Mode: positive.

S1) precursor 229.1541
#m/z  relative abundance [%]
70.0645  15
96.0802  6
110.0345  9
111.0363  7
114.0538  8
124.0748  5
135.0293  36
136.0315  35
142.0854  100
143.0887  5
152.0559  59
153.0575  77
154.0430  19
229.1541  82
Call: Composition C11H21N2O3+; not identified further. A better scan would help confirm this. Much of the strong signal is not assigned to this ion. It comes off at 0.3 min.

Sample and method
Organism or sample type: Homo sapiens
Instrument: maXis
Treatment: shipping simulation
Material: urine
Project: Urine Storage Study 5.16.22
